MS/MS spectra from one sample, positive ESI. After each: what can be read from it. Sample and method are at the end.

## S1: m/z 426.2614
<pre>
57.0705:0.06 [C4H9+]
74.0970:0.26 [C4H12N+]
158.0721:0.03
217.8978:0.13
217.9232:0.06
303.3390:0.06
312.2683:0.72 [C22H34N+]
313.2713:0.19
426.2608:1.00 [precursor]
</pre>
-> Best ion formula, uncertain: C24H37NNaO4+. Another ion of the same compound would help confirm this. (p = 0.58). It comes off at 441 s.

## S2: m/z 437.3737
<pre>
57.0704:0.07 [C4H9+]
74.0970:1.00 [C4H12N+]
177.1637:0.19 [C13H21+]
178.1672:0.05
205.1588:0.18 [C14H21O+]
364.2824:0.07
</pre>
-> Best ion formula, uncertain: C26H49N2O3+. Another ion of the same compound would help confirm this. (p = 0.89). It comes off at 441 s.

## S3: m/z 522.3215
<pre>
74.0972:0.31 [C4H12N+]
127.8394:0.05
131.0857:0.14 [C10H11+]
145.1007:0.13 [C11H13+]
145.8946:0.06
163.0749:0.24 [C10H11O2+]
171.1162:0.05 [C13H15+]
173.1315:0.07
177.0910:0.08 [C11H13O2+]
185.1328:0.06 [C14H17+]
189.0908:0.15 [C12H13O2+]
205.0864:0.14 [C12H13O3+]
205.1226:0.50 [C13H17O2+]
206.1257:0.09
213.2002:0.05
218.8012:0.24
247.1325:0.26 [C15H19O3+]
248.1377:0.06
253.1950:0.08 [C19H25+]
299.2004:1.00 [C20H27O2+]
300.2039:0.28
303.3289:0.05
335.1981:0.05
365.9349:0.05
377.2097:0.10
494.0154:0.06
522.3226:0.63 [precursor]
</pre>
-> Best ion formula, uncertain: C32H44NO5+. Another ion of the same compound would help confirm this. (p = 0.64). It comes off at 442 s.

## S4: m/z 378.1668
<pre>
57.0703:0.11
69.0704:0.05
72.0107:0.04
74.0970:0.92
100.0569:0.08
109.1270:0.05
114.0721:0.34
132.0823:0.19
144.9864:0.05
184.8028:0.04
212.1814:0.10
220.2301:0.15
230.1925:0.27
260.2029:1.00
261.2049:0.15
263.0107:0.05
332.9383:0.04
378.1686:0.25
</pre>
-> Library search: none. No confident formula. Fragments with one fitting formula: 69.0704 C5H9+, 57.0703 C4H9+. It comes off at 446 s.

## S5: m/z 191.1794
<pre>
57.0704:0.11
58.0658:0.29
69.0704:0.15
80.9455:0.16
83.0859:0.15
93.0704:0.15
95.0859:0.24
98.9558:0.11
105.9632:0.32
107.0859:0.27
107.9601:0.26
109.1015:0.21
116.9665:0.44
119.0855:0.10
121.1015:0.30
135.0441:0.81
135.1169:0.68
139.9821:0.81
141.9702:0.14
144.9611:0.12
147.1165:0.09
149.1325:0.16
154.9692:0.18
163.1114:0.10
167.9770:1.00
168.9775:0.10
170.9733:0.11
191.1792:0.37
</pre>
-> Best ion formula, uncertain: C14H23+. Some main peaks are unassigned, so the spectrum may be mixed. It comes off at 448 s.

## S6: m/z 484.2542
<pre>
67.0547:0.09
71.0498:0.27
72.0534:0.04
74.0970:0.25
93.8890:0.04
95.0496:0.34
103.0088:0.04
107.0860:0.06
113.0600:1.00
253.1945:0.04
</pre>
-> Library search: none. Formula candidates: C24H38NO9+ (score 0.60, explains 47%). If C24H38NO9+: peaks explained: 253.1945 C19H25+, 113.0600 C6H9O2+, 107.0860 C8H11+, 95.0496 C6H7O+, 71.0498 C4H7O+, 67.0547 C5H7+. It comes off at 449 s.

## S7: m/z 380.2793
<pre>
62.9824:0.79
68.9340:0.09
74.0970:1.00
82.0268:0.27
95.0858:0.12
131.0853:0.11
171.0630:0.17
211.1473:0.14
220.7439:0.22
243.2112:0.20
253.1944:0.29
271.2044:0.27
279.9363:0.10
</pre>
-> Best ion formula, uncertain: C22H38NO4+. It comes off at 454 s.

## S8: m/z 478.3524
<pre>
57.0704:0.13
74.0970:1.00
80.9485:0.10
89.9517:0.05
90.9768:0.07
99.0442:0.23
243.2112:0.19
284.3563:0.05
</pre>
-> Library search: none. No confident formula. Fragments with one fitting formula: 99.0442 C5H7O2+, 57.0704 C4H9+. It comes off at 455 s.

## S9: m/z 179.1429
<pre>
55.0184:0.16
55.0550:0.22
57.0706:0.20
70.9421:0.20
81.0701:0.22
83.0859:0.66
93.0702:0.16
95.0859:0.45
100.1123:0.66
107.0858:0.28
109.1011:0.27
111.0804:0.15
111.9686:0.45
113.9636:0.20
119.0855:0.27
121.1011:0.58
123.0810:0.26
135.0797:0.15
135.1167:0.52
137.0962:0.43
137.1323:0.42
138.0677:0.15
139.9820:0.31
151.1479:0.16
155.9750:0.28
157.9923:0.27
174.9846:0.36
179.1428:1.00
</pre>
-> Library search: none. No confident formula. Precursor loses CO to 151.1479, C2H2O to 137.1323, C3H6 to 137.0962, C4H8 to 123.0810. Fragments with one fitting formula: 151.1479 C11H19+, 137.1323 C10H17+, 137.0962 C9H13O+, 135.1167 C10H15+, 123.0810 C8H11O+, 121.1011 C9H13+, 119.0855 C9H11+, 111.0804 C7H11O+, 109.1011 C8H13+, 107.0858 C8H11+, 95.0859 C7H11+, 93.0702 C7H9+, 83.0859 C6H11+, 81.0701 C6H9+, 55.0184 C3H3O+. It comes off at 455 s.

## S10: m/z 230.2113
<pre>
57.0706:0.44 [C4H9+]
58.0658:0.14 [C3H8N+]
62.0607:0.26 [C2H8NO+]
71.0862:0.12 [C5H11+]
72.0450:0.25 [C3H6NO+]
85.1014:0.10 [C6H13+]
86.0603:0.06 [C4H8NO+]
151.0754:0.42
173.0959:0.04
174.1272:0.10
175.0146:0.07
184.2067:0.12 [C12H26N+ loss of CH2O2]
202.2166:1.00 [C12H28NO+ loss of CO]
203.2195:0.13
212.2009:0.37 [C13H26NO+ loss of H2O]
213.2036:0.08
222.8247:0.07
230.2115:0.62 [precursor]
</pre>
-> Ion C13H28NO2+, likely [M+H]+ of C13H27NO2; structure open. (p = 0.87). It comes off at 458 s.
Ranked candidates for C13H27NO2 [M+H]+: CCCCCCCCCCN(C=O)CCO (in silico): 0.15; none of these: 0.85

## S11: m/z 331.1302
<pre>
55.0548:0.05 [C4H7+]
57.0706:0.18 [C4H9+]
60.0450:0.12 [C2H6NO+]
67.0548:0.10 [C5H7+]
71.0497:0.21 [C4H7O+]
74.0970:0.06 [C4H12N+]
81.0701:0.05 [C6H9+]
83.0496:0.25 [C5H7O+]
87.0444:0.10 [C4H7O2+]
93.0699:0.05 [C7H9+]
101.0599:0.08 [C5H9O2+]
105.0702:0.06 [C8H9+]
107.0856:0.05 [C8H11+]
109.1014:0.13 [C8H13+]
119.0854:0.04 [C9H11+]
133.1004:0.05 [C10H13+]
137.0960:0.04 [C9H13O+]
151.0758:0.06 [C9H11O2+]
175.0154:1.00
176.0188:0.08
227.0457:0.06 [C7H12N2NaO3S+]
231.0772:0.05 [C7H16N2NaO3S+]
275.0661:0.09
331.1306:0.20 [precursor]
</pre>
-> Best ion formula, uncertain: C12H24N2NaO5S+. This spectrum alone may not be enough to confirm it. (p = 0.65). It comes off at 459 s.

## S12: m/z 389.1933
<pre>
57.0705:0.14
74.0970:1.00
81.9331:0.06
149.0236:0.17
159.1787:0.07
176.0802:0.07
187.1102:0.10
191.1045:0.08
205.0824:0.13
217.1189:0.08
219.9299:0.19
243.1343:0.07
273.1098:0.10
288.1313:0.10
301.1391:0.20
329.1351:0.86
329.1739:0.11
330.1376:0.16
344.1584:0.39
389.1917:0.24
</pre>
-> Best ion formula, uncertain: C20H30NaO6+. Another ion of the same compound would help confirm this. It comes off at 465 s.

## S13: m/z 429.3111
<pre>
57.0706:0.11 [C4H9+]
60.0448:0.06 [C2H6NO+]
74.0970:1.00 [C4H12N+]
80.9484:0.10
86.0329:0.06
89.0601:0.11
90.9768:0.17
95.0859:0.08 [C7H11+]
98.9850:0.12
171.1150:0.06
195.1169:0.08 [C15H15+]
251.1796:0.38 [C19H23+]
267.2339:0.06
297.1848:0.32 [C20H25O2+]
303.3320:0.07
</pre>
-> Best ion formula, uncertain: C26H41N2O3+. Another ion of the same compound would help confirm this. (p = 0.60). It comes off at 465 s.

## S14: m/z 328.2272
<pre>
57.0707:0.09 [C4H9+]
69.0706:0.10 [C5H9+]
74.0970:0.41
81.0704:0.19 [C6H9+]
84.0813:0.10
95.0859:0.16 [C7H11+]
107.0858:0.14 [C8H11+]
109.1016:0.19 [C8H13+]
119.0856:0.15 [C9H11+]
121.1018:0.12 [C9H13+]
126.0917:0.11
133.1015:0.10 [C10H13+]
149.1333:0.10 [C11H17+]
159.0811:0.11 [C11H11O+]
159.1171:0.10 [C12H15+]
161.1332:0.08 [C12H17+]
165.0909:0.19 [C10H13O2+]
173.0960:1.00 [C12H13O+]
174.0997:0.12
185.0960:0.24 [C13H13O+]
187.0756:0.14 [C12H11O2+]
187.1115:0.19 [C13H15O+]
199.1127:0.08 [C14H15O+]
203.1065:0.17 [C13H15O2+]
213.1274:0.44 [C15H17O+]
269.1893:0.17
271.2396:0.12
285.1849:0.23 [C19H25O2+ loss of C2H5N]
</pre>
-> Best ion formula, uncertain: C21H30NO2+. (p = 0.68). It comes off at 472 s.

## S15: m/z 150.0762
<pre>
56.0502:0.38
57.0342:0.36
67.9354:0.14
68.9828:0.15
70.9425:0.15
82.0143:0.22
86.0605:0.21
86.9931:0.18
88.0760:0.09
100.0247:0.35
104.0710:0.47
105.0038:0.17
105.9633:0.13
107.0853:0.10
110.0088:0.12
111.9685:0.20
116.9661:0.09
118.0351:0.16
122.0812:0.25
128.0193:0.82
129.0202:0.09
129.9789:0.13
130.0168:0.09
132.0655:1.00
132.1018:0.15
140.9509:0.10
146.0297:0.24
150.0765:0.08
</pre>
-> Ion C5H12NO4+, likely [M+H]+ of C5H11NO4; structure open. Some main peaks are unassigned, so the spectrum may be mixed. It comes off at 473 s.

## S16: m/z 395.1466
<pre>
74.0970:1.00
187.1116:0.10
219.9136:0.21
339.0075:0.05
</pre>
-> Best ion formula, uncertain: C21H24NaO6+. Another ion of the same compound would help confirm this. Some main peaks are unassigned, so the spectrum may be mixed. It comes off at 475 s.

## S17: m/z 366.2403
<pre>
57.0706:0.10 [C4H9+]
74.0970:1.00 [C4H12N+]
191.1790:0.06 [C14H23+]
219.9953:0.08
306.2780:0.19
366.2401:0.76 [precursor]
</pre>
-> Ion C22H33NNaO2+, likely [M+Na]+ of C22H33NO2; structure open. Another ion of the same compound would help confirm this. (p = 0.77). It comes off at 478 s.

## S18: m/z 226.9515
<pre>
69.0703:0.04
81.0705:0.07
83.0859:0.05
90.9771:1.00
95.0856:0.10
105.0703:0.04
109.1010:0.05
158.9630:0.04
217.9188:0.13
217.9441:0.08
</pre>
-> Probably not a sample metabolite as such: salt cluster ion, C3H3O6Na4+. (p = 0.97). It comes off at 479 s.

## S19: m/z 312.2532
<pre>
55.0549:0.09 [C4H7+]
57.0705:0.09 [C4H9+]
60.0451:1.00 [C2H6NO+]
67.0546:0.12 [C5H7+]
69.0704:0.27 [C5H9+]
74.0971:0.24 [C4H12N+]
81.0704:0.24 [C6H9+]
83.0863:0.16 [C6H11+]
93.0700:0.10 [C7H9+]
95.0861:0.23 [C7H11+]
97.1013:0.12 [C7H13+]
107.0858:0.08 [C8H11+]
109.1012:0.12 [C8H13+]
133.1012:0.11 [C10H13+]
155.0856:0.54 [C12H11+]
156.0887:0.08
159.1162:0.09 [C12H15+]
169.1008:0.11 [C13H13+]
171.1162:0.08 [C13H15+]
173.1321:0.09
183.1165:0.09
187.1117:0.11
197.1327:0.33
211.1482:0.75
212.1507:0.12
235.2054:0.08 [C16H27O+ loss of C2H7NO2]
253.1947:0.95
254.1983:0.25
</pre>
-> Ion formula C18H34NO3+; adduct and structure open. A better scan would help confirm this. (p = 0.96). It comes off at 480 s.

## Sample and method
Source given for the study: environmental samples
Mass spectrometer: Q Exactive HF
Preparation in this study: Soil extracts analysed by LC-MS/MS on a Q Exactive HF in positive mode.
Method: positive mode LC-MS/MS, Q Exactive HF
Setting: forest
Material: forest soil
Dataset: Tuebingen Forest Soil Meta-Metabolome
Accession: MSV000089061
